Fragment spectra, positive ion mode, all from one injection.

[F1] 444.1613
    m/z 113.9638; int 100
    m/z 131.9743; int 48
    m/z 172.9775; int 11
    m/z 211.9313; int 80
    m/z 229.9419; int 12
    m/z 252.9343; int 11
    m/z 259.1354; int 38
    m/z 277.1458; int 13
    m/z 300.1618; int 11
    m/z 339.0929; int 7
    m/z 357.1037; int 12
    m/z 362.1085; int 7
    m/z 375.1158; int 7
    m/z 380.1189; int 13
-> Reads as iron adduct ion (FeC18H34N3O4S+). Estimated probability 0.55. tR 5.6 min.

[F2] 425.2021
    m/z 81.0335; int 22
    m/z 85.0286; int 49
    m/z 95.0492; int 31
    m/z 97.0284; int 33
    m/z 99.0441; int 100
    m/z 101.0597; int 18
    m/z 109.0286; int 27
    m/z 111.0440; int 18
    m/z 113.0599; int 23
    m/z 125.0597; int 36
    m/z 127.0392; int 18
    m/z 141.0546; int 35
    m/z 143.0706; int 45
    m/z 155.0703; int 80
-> Best ion formula, uncertain: C18H33O11+. Estimated probability 0.71. tR 5.6 min.
Annotated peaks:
- m/z 81.0335 C5H5O+
- m/z 85.0286 C4H5O2+
- m/z 95.0492 C6H7O+
- m/z 97.0284 C5H5O2+
- m/z 99.0441 C5H7O2+
- m/z 101.0597 C5H9O2+
- m/z 109.0286 C6H5O2+
- m/z 111.0440 C6H7O2+
- m/z 113.0599 C6H9O2+
- m/z 125.0597 C7H9O2+
- m/z 127.0392 C6H7O3+
- m/z 141.0546 C7H9O3+
- m/z 143.0706 C7H11O3+
- m/z 155.0703 C8H11O3+

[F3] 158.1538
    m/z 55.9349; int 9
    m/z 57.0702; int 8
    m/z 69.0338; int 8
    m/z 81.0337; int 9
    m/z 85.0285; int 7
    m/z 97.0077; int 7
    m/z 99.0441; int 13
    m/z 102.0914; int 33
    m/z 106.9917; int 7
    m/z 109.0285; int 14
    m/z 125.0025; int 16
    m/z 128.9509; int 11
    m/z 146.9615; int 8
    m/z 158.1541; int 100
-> C9H20NO+; most likely C9H19NO as [M+H]+. No structure assigned. tR 5.6 min.

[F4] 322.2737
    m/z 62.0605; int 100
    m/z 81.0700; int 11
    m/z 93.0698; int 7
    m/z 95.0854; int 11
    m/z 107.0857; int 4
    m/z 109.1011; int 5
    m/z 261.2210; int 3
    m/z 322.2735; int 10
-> A weak lead: NAE 18:3, C20H35NO2, [M+H]+. Estimated probability 0.95. tR 5.7 min.
Annotated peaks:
- m/z 62.0605 C2H8NO+
- m/z 81.0700 C6H9+
- m/z 93.0698 C7H9+
- m/z 95.0854 C7H11+
- m/z 107.0857 C8H11+
- m/z 109.1011 C8H13+
- m/z 322.2735 precursor

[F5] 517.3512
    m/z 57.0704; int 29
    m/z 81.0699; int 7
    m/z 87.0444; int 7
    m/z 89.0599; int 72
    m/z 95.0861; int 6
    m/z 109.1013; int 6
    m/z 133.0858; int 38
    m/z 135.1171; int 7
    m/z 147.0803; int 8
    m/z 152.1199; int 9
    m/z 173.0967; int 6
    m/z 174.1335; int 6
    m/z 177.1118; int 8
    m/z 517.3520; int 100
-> Best ion formula, uncertain: C29H50NaO6+. Another ion of the same compound would help confirm this. Estimated probability 0.60. tR 5.7 min.
Annotated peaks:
- m/z 57.0704 C4H9+
- m/z 81.0699 C6H9+
- m/z 87.0444 C4H7O2+
- m/z 95.0861 C7H11+
- m/z 109.1013 C8H13+
- m/z 135.1171 C10H15+
- m/z 147.0803 C10H11O+
- m/z 173.0967 C12H13O+
- m/z 517.3520 precursor

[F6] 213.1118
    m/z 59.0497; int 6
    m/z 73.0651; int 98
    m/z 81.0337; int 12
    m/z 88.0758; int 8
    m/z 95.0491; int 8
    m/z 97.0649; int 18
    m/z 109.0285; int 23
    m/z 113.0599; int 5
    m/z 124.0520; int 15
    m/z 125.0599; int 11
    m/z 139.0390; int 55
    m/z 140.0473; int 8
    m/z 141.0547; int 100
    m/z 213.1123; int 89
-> C11H17O4+; most likely C11H16O4 as [M+H]+. No structure assigned. Estimated probability 0.84. tR 5.7 min.
Annotated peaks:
- m/z 59.0497 C3H7O+
- m/z 73.0651 C4H9O+
- m/z 81.0337 C5H5O+
- m/z 95.0491 C6H7O+
- m/z 97.0649 C6H9O+
- m/z 109.0285 C6H5O2+
- m/z 113.0599 C6H9O2+
- m/z 124.0520 C7H8O2+•
- m/z 125.0599 C7H9O2+
- m/z 139.0390 C7H7O3+
- m/z 141.0547 C7H9O3+
- m/z 213.1123 precursor

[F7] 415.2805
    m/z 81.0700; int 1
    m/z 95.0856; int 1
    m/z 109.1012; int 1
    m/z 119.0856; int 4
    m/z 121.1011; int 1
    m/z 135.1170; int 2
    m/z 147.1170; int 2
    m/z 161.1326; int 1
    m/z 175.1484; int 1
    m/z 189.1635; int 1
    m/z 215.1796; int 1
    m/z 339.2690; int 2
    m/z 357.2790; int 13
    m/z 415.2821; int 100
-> [M+Na]+ of C24H40O4; probably ChenoDeoxyCholic acid, CC(CCC(=O)O)C1CCC2C3C(O)CC4CC(O)CCC4(C)C3CCC12C or a near isomer. Likely class: Steroids and steroid derivatives. Estimated probability 0.84. tR 5.7 min.
Ranked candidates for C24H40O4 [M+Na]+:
- Deoxycholic acid, CC(CCC(=O)O)C1CCC2C3CCC4CC(O)CCC4(C)C3CC(O)C12C (30%)
- CC(CCC(=O)O)C1CCC2C3CCC4CC(O)CCC4(C)C3C(O)CC12C (7%)
- ChenoDeoxyCholic acid, CC(CCC(=O)O)C1CCC2C3C(O)CC4CC(O)CCC4(C)C3CCC12C (7%)
- other (56%)
Annotated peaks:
- m/z 81.0700 C6H9+
- m/z 95.0856 C7H11+
- m/z 109.1012 C8H13+
- m/z 119.0856 C9H11+
- m/z 121.1011 C9H13+
- m/z 135.1170 C10H15+
- m/z 147.1170 C11H15+
- m/z 161.1326 C12H17+
- m/z 175.1484 C13H19+
- m/z 189.1635 C14H21+
- m/z 215.1796 C16H23+
- m/z 339.2690 C24H35O+
- m/z 357.2790 C24H37O2+
- m/z 415.2821 precursor

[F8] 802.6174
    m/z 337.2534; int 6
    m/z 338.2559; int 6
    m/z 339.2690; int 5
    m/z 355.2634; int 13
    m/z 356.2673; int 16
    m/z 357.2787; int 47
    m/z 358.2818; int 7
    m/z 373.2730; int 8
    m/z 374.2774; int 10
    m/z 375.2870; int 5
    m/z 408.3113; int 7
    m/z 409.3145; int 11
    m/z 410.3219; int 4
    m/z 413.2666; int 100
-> The ion is C48H84NO8+. Another ion of the same compound would help confirm this. tR 5.8 min.

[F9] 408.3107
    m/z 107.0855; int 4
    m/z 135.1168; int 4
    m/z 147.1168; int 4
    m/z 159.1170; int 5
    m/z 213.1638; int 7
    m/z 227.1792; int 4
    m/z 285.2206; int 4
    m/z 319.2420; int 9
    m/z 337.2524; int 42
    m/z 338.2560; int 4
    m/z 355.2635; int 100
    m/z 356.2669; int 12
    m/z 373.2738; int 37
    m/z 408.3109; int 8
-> [M+NH4]+ of C24H38O4; a weak lead is 7alpha-hydroxy-3-oxo-5beta-cholan-24-oate, CC(CCC(=O)O)C1CCC2C3C(O)CC4CC(=O)CCC4(C)C3CCC12C or something close to it. Likely class: Steroids and steroid derivatives. Estimated probability 0.68. tR 5.8 min.
Ranked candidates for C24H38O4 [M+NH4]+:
- Apocholic acid, CC(CCC(=O)O)C1CCC2=C3CCC4CC(O)CCC4(C)C3CC(O)C21C (30%)
- 7alpha-hydroxy-3-oxo-5beta-cholan-24-oate, CC(CCC(=O)O)C1CCC2C3C(O)CC4CC(=O)CCC4(C)C3CCC12C (12%)
- other (58%)
Annotated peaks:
- m/z 159.1170 C12H15+
- m/z 213.1638 C16H21+
- m/z 319.2420 C24H31+
- m/z 337.2524 C24H33O+
- m/z 355.2635 C24H35O2+
- m/z 373.2738 C24H37O3+
- m/z 408.3109 precursor

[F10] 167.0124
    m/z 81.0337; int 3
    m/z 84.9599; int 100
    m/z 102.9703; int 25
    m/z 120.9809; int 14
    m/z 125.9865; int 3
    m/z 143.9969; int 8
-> Reads as inorganic or metal-containing ion. Estimated probability 0.80. tR 5.8 min.

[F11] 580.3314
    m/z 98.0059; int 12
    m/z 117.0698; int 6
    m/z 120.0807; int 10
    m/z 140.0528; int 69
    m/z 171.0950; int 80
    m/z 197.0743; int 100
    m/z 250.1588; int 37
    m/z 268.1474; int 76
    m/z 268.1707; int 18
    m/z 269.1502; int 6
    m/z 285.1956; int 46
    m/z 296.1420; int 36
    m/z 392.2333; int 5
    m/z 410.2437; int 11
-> [M+H]+ of C32H45N5O3S; a weak lead is CC(C)c1nc(CN(C)C(=O)NC(C(=O)NC(Cc2ccccc2)CC(O)C(N)Cc2ccccc2)C(C)C)cs1 or something close to it. Likely class: Carboxylic acids and derivatives. Estimated probability 0.53. tR 5.8 min.
Ranked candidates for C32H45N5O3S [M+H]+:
- CC(C)c1nc(CN(C)C(=O)NC(C(=O)NC(Cc2ccccc2)CC(O)C(N)Cc2ccccc2)C(C)C)cs1 (39%)
- CC(C)c1nc(CN(C)C(=O)NC(C(=O)NC(Cc2ccccc2)C(O)CC(N)Cc2ccccc2)C(C)C)cs1 (16%)
- other (45%)
Annotated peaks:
- m/z 98.0059 C4H4NS+
- m/z 117.0698 C9H9+
- m/z 120.0807 C8H10N+
- m/z 140.0528 C7H10NS+
- m/z 171.0950 C8H15N2S+
- m/z 197.0743 C9H13N2OS+
- m/z 268.1474 C13H22N3OS+
- m/z 268.1707 C18H22NO+
- m/z 285.1956 C18H25N2O+
- m/z 296.1420 C14H22N3O2S+
- m/z 392.2333 C24H30N3O2+
- m/z 410.2437 C24H32N3O3+

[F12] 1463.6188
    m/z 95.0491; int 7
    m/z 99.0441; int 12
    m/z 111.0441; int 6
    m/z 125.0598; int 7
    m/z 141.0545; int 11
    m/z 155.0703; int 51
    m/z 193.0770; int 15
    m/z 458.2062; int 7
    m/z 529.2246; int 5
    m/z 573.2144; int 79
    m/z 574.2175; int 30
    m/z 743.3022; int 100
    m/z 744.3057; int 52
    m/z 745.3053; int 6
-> Low-mass fragments fit 155.0703 C8H11O3+, 141.0545 C7H9O3+, 125.0598 C7H9O2+, 111.0441 C6H7O2+, 99.0441 C5H7O2+, 95.0491 C6H7O+. No confident formula. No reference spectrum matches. tR 5.8 min.

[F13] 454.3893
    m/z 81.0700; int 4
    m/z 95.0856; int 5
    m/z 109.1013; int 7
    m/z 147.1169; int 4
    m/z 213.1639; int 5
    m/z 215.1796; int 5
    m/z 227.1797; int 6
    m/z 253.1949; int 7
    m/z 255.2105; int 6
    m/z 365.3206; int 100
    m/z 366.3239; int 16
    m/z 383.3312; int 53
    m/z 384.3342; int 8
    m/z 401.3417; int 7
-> [M+NH4]+ of C27H48O4; probably 5beta-cholestane-3alpha,7alpha,12alpha,26-tetrol, CC(CO)CCCC(C)C1CCC2C3C(O)CC4CC(O)CCC4(C)C3CC(O)C12C or a near isomer. Likely class: Steroids and steroid derivatives. Estimated probability 0.87. tR 5.8 min.
Ranked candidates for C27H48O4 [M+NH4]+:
- Cholestane-3,7,12,25-tetrol, CC(CCCC(C)(C)O)C1CCC2C3C(O)CC4CC(O)CCC4(C)C3CC(O)C12C (11%)
- 5beta-cholestane-3alpha,7alpha,12alpha,26-tetrol, CC(CO)CCCC(C)C1CCC2C3C(O)CC4CC(O)CCC4(C)C3CC(O)C12C (8%)
- 5beta-cholestane-3alpha,7alpha,12alpha,24-tetrol, CC(C)C(O)CCC(C)C1CCC2C3C(O)CC4CC(O)CCC4(C)C3CC(O)C12C (5%)
- 5beta-Cholestane-3alpha,7alpha,12alpha,23-tetrol, CC(C)CC(O)CC(C)C1CCC2C3C(O)CC4CC(O)CCC4(C)C3CC(O)C12C (3%)
- other (73%)
Annotated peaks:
- m/z 81.0700 C6H9+
- m/z 95.0856 C7H11+
- m/z 109.1013 C8H13+
- m/z 147.1169 C11H15+
- m/z 213.1639 C16H21+
- m/z 215.1796 C16H23+
- m/z 227.1797 C17H23+
- m/z 365.3206 C27H41+
- m/z 383.3312 C27H43O+
- m/z 401.3417 C27H45O2+

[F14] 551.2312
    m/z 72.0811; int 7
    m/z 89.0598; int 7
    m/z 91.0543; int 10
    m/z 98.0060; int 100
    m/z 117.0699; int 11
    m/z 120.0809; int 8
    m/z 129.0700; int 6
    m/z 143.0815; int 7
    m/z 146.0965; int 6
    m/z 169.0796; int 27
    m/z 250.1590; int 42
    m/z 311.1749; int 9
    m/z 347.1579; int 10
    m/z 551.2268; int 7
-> [M+H]+ of C29H34N4O5S; a weak lead is CC(C)C1NC(=O)N(C(Cc2ccccc2)CC(O)C(Cc2ccccc2)NC(=O)OCc2cncs2)C1=O or something close to it. Estimated probability 0.52. tR 5.8 min.
Ranked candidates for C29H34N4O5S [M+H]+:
- CC(C)C1NC(=O)N(C(Cc2ccccc2)CC(O)C(Cc2ccccc2)NC(=O)OCc2cncs2)C1=O (43%)
- CC(C)C1NC(=O)N(C(Cc2ccccc2)CC(O)C(Cc2ccccc2)N(Cc2cncs2)C(=O)O)C1=O (3%)
- other (54%)
Annotated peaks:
- m/z 72.0811 C4H10N+
- m/z 91.0543 C7H7+
- m/z 98.0060 C4H4NS+
- m/z 117.0699 C9H9+
- m/z 120.0809 C8H10N+
- m/z 129.0700 C10H9+
- m/z 143.0815 C6H11N2O2+
- m/z 146.0965 C10H12N+
- m/z 169.0796 C8H13N2S+
- m/z 347.1579 C22H23N2S+
- m/z 551.2268 precursor

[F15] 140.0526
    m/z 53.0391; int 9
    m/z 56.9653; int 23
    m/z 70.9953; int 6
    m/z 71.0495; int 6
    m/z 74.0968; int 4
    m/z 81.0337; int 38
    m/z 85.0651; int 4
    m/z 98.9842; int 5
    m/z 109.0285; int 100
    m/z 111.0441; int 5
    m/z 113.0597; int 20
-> Low-mass fragments fit 53.0391 C4H5+. No confident formula. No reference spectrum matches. tR 5.8 min.

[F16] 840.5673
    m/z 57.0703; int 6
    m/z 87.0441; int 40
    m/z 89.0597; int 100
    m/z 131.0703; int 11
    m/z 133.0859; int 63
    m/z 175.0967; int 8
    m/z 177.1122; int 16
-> C42H82NO15+; most likely C42H78O15 as [M+NH4]+. No structure assigned. Estimated probability 0.71. tR 5.9 min.
Ranked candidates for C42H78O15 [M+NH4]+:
- Triton X-100.14, CC(C)(C)CC(C)(C)c1ccc(OCCOCCOCCOCCOCCOCCOCCOCCOCCOCCOCCOCCOCCOCCO)cc1 (30%)
- CCCCCCCCc1ccc(OCCOCCOCCOCCOCCOCCOCCOCCOCCOCCOCCOCCOCCOCCO)cc1 (15%)
- other (55%)
Annotated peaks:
- m/z 57.0703 C4H9+
- m/z 87.0441 C4H7O2+
- m/z 89.0597 C4H9O2+
- m/z 131.0703 C6H11O3+
- m/z 133.0859 C6H13O3+
- m/z 175.0967 C8H15O4+
- m/z 177.1122 C8H17O4+

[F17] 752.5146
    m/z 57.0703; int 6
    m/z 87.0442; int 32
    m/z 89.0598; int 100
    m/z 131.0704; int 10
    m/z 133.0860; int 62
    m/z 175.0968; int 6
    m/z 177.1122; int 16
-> [M+NH4]+ of C38H70O13; best candidate, uncertain: CC(C)(C)CC(C)(C)c1ccc(OCCOCCOCCOCCOCCOCCOCCOCCOCCOCCOCCOCCO)cc1. Likely class: Benzene and substituted derivatives. Estimated probability 0.53. tR 5.9 min.
Ranked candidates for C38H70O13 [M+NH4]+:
- CC(C)(C)CC(C)(C)c1ccc(OCCOCCOCCOCCOCCOCCOCCOCCOCCOCCOCCOCCO)cc1 (53%)
- CC(C)(C)c1ccc(OCCOCCOCCOCCOCCOCCOCCOCCOCCOCCOCCOCCO)c(C(C)(C)C)c1 (4%)
- CC(C)(C)CC(C)(C)C(O)(COCCOCCOCCOCCOCCOCCOCCOCCOCCOCCOCCO)c1ccccc1 (3%)
- other (40%)
Annotated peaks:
- m/z 57.0703 C4H9+
- m/z 87.0442 C4H7O2+
- m/z 89.0598 C4H9O2+
- m/z 131.0704 C6H11O3+
- m/z 133.0860 C6H13O3+
- m/z 175.0968 C8H15O4+
- m/z 177.1122 C8H17O4+

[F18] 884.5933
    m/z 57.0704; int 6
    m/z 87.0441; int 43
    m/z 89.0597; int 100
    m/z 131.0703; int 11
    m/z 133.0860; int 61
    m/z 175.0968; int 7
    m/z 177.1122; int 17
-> Best ion formula, uncertain: C44H86NO16+. Estimated probability 0.55. tR 5.9 min.
Ranked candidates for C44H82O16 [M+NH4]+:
- CC(C)(C)CC(C)(C)c1ccc(OCCOCCOCCOCCOCCOCCOCCOCCOCCOCCOCCOCCOCCOCCOCCO)cc1 (43%)
- other (57%)
Annotated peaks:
- m/z 57.0704 C4H9+
- m/z 87.0441 C4H7O2+
- m/z 89.0597 C4H9O2+
- m/z 131.0703 C6H11O3+
- m/z 133.0860 C6H13O3+
- m/z 175.0968 C8H15O4+
- m/z 177.1122 C8H17O4+

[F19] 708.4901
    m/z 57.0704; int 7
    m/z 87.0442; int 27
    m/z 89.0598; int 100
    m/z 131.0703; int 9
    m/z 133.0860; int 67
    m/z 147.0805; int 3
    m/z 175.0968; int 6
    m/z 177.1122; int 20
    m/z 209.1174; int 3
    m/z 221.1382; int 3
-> [M+NH4]+ of C36H66O12; best candidate, uncertain: Octoxynol-11, CC(C)(C)CC(C)(C)c1ccc(OCCOCCOCCOCCOCCOCCOCCOCCOCCOCCOCCO)cc1. Likely class: Benzene and substituted derivatives. Estimated probability 0.64. tR 5.9 min.
Ranked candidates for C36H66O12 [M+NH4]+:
- Octoxynol-11, CC(C)(C)CC(C)(C)c1ccc(OCCOCCOCCOCCOCCOCCOCCOCCOCCOCCOCCO)cc1 (64%)
- other (36%)
Annotated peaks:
- m/z 57.0704 C4H9+
- m/z 87.0442 C4H7O2+
- m/z 89.0598 C4H9O2+
- m/z 131.0703 C6H11O3+
- m/z 133.0860 C6H13O3+
- m/z 175.0968 C8H15O4+
- m/z 177.1122 C8H17O4+

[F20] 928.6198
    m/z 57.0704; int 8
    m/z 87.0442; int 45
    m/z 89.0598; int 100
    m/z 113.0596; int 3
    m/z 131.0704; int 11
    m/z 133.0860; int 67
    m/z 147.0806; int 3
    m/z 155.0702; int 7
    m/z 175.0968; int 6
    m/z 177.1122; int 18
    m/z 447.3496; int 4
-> [M+NH4]+ of C46H86O17; a weak lead is CC(C)(C)CC(C)(C)c1ccc(OCCOCCOCCOCCOCCOCCOCCOCCOCCOCCOCCOCCOCCOCCOCCOCCO)cc1 or something close to it. Estimated probability 0.51. tR 5.9 min.
Ranked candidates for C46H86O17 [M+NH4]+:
- CC(C)(C)CC(C)(C)c1ccc(OCCOCCOCCOCCOCCOCCOCCOCCOCCOCCOCCOCCOCCOCCOCCOCCO)cc1 (35%)
- CCCCCCCCc1ccc(OCCOCCOCCOCCOCCOCCOCCOCCOCCOCCOCCOCCOCCOCCOCCOCCO)cc1 (25%)
- other (40%)
Annotated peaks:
- m/z 57.0704 C4H9+
- m/z 87.0442 C4H7O2+
- m/z 89.0598 C4H9O2+
- m/z 131.0704 C6H11O3+
- m/z 133.0860 C6H13O3+
- m/z 155.0702 C8H11O3+
- m/z 175.0968 C8H15O4+
- m/z 177.1122 C8H17O4+

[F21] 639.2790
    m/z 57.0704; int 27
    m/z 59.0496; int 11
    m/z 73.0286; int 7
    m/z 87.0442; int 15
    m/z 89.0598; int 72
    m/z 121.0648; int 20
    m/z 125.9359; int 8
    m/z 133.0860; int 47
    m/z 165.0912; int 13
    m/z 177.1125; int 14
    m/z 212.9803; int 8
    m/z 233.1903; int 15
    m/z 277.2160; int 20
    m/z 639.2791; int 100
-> Low-mass fragments fit 133.0860 C6H13O3+, 121.0648 C8H9O+, 89.0598 C4H9O2+, 87.0442 C4H7O2+, 73.0286 C3H5O2+, 59.0496 C3H7O+, 57.0704 C4H9+. Possible markers: 133.0860 (polyethylene glycol unit), 89.0598 (polyethylene glycol unit). No confident formula. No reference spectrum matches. tR 5.9 min.

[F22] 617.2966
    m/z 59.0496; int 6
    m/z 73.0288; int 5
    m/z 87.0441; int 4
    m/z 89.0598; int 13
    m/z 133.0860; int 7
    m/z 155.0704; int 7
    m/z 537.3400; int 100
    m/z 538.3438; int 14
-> C28H50NaO11S+; most likely C28H50O11S as [M+Na]+. No structure assigned. Another ion of the same compound would help confirm this. Estimated probability 0.89. tR 5.9 min.
Annotated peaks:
- m/z 59.0496 C3H7O+
- m/z 73.0288 C3H5O2+
- m/z 89.0598 C4H9O2+
- m/z 133.0860 C6H13O3+
- m/z 155.0704 C8H11O3+
- m/z 537.3400 C28H50NaO8+

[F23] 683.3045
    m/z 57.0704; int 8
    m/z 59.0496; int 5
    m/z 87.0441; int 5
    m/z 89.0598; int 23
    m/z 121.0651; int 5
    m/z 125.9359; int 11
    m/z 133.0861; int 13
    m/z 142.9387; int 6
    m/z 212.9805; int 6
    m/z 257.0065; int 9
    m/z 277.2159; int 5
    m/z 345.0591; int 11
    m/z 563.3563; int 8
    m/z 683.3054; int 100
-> Low-mass fragments fit 133.0861 C6H13O3+, 121.0651 C8H9O+, 89.0598 C4H9O2+, 87.0441 C4H7O2+, 59.0496 C3H7O+, 57.0704 C4H9+. Possible markers: 133.0861 (polyethylene glycol unit), 89.0598 (polyethylene glycol unit). No confident formula. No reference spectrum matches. tR 6.0 min.

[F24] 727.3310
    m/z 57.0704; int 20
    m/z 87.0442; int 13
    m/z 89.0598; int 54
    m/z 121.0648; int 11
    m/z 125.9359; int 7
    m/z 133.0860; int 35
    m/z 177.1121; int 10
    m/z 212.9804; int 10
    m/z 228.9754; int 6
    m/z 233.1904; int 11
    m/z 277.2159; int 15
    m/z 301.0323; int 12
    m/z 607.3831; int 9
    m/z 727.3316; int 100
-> Low-mass fragments fit 133.0860 C6H13O3+, 121.0648 C8H9O+, 89.0598 C4H9O2+, 87.0442 C4H7O2+, 57.0704 C4H9+. Possible markers: 133.0860 (polyethylene glycol unit), 89.0598 (polyethylene glycol unit). No confident formula. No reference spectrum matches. tR 6.0 min.

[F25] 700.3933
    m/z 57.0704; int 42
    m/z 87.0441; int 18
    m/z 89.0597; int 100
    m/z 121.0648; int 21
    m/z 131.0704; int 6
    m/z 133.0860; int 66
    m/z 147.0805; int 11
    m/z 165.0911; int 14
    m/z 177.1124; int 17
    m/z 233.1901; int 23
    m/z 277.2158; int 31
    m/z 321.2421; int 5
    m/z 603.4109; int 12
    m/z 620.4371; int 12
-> C32H62NO13S+; most likely C32H58O13S as [M+NH4]+. No structure assigned. Estimated probability 0.86. tR 6.0 min.
Ranked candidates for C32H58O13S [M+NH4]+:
- CC(C)(C)CC(C)(C)c1ccc(OCCOCCOCCOCCOCCOCCOCCOCCOCCOS(=O)(=O)O)cc1 (in silico) (12%)
- CCCCCCCCc1cccc(OCCOCCOCCOCCOCCOCCOCCOCCOCCOS(=O)(=O)O)c1 (4%)
- other (84%)
Annotated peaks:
- m/z 57.0704 C4H9+
- m/z 87.0441 C4H7O2+
- m/z 89.0597 C4H9O2+
- m/z 121.0648 C8H9O+
- m/z 131.0704 C6H11O3+
- m/z 133.0860 C6H13O3+
- m/z 147.0805 C10H11O+
- m/z 165.0911 C10H13O2+
- m/z 177.1124 C8H17O4+
- m/z 233.1901 C16H25O+
- m/z 277.2158 C18H29O2+
- m/z 321.2421 C20H33O3+
- m/z 603.4109 C32H59O10+
- m/z 620.4371 C32H62NO10+

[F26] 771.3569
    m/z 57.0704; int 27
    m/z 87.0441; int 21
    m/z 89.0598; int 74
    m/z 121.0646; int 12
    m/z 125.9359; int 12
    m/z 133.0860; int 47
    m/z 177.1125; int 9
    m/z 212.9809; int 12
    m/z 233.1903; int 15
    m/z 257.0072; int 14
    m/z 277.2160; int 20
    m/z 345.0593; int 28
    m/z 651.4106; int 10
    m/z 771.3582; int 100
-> Low-mass fragments fit 133.0860 C6H13O3+, 121.0646 C8H9O+, 89.0598 C4H9O2+, 87.0441 C4H7O2+, 57.0704 C4H9+. Possible markers: 133.0860 (polyethylene glycol unit), 89.0598 (polyethylene glycol unit). No confident formula. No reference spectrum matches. tR 6.0 min.

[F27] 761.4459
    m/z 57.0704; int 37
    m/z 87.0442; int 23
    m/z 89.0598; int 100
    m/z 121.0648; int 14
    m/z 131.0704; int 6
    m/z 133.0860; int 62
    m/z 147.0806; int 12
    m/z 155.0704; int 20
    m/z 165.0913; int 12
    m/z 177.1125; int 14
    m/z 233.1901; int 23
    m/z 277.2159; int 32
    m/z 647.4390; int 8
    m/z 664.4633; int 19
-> Low-mass fragments fit 155.0704 C8H11O3+, 133.0860 C6H13O3+, 131.0704 C6H11O3+, 121.0648 C8H9O+, 89.0598 C4H9O2+, 87.0442 C4H7O2+, 57.0704 C4H9+. Possible markers: 133.0860 (polyethylene glycol unit), 89.0598 (polyethylene glycol unit). No confident formula. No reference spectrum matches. tR 6.0 min.

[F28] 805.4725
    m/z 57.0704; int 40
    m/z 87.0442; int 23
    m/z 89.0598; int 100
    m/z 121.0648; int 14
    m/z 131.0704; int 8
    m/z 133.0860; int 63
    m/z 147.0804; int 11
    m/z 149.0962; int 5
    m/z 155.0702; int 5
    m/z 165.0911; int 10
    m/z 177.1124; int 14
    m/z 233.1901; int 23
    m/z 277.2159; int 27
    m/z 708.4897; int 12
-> Low-mass fragments fit 155.0702 C8H11O3+, 133.0860 C6H13O3+, 131.0704 C6H11O3+, 121.0648 C8H9O+, 89.0598 C4H9O2+, 87.0442 C4H7O2+, 57.0704 C4H9+. Possible markers: 133.0860 (polyethylene glycol unit), 89.0598 (polyethylene glycol unit). No confident formula. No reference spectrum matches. tR 6.0 min.

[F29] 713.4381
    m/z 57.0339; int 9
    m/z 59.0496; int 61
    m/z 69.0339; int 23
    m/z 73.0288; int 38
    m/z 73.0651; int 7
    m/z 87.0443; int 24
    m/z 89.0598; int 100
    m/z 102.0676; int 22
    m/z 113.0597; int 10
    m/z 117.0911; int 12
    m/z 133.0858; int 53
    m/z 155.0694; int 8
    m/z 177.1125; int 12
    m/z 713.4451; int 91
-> Low-mass fragments fit 133.0858 C6H13O3+, 117.0911 C6H13O2+, 113.0597 C6H9O2+, 89.0598 C4H9O2+, 87.0443 C4H7O2+, 73.0651 C4H9O+, 73.0288 C3H5O2+, 69.0339 C4H5O+, 59.0496 C3H7O+, 57.0339 C3H5O+. Possible markers: 133.0858 (polyethylene glycol unit), 89.0598 (polyethylene glycol unit). No confident formula. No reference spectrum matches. tR 6.0 min.

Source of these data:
Organism: Homo sapiens
Mass spectrometer: Q Exactive
Material: stool
Method: C18 RP UHPLC positive, Q Exactive
Treatment: stored in buffer
Project: Neurogerm Core buffer-stored samples.
